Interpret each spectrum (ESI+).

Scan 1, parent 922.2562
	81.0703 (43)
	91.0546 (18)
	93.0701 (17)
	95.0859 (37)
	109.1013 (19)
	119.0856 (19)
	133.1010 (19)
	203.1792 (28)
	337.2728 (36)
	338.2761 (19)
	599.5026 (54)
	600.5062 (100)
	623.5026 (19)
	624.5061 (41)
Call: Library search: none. No confident formula. Fragments with one fitting formula: 133.1010 C10H13+, 119.0856 C9H11+, 109.1013 C8H13+, 95.0859 C7H11+, 93.0701 C7H9+, 91.0546 C7H7+, 81.0703 C6H9+. The spectrum may be mixed. RT 15.7 min. Collision energy 25.

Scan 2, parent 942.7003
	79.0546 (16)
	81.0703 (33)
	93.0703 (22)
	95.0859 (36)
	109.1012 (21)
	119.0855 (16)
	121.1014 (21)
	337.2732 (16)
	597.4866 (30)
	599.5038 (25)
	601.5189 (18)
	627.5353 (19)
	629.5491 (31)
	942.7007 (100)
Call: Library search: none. No confident formula. Fragments with one fitting formula: 121.1014 C9H13+, 119.0855 C9H11+, 109.1012 C8H13+, 95.0859 C7H11+, 93.0703 C7H9+, 81.0703 C6H9+, 79.0546 C6H7+. RT 15.7 min. Collision energy 25.

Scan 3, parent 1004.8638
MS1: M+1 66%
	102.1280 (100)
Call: Tentative composition C65H114NO6+. RT 15.7 min. Collision energy 25.

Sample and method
Sample origin: Mus musculus
Instrument: Thermo Q Exactive Plus Orbitrap
This injection: genotype: wild type; material: liver; treatment: 24 h fasting, no NAC; method: positive mode, reversed phase C18; chromatography: Reversed phase; ACQUITY UPLC CSH C18 (100 x 2.1mm,1.7um)
Title: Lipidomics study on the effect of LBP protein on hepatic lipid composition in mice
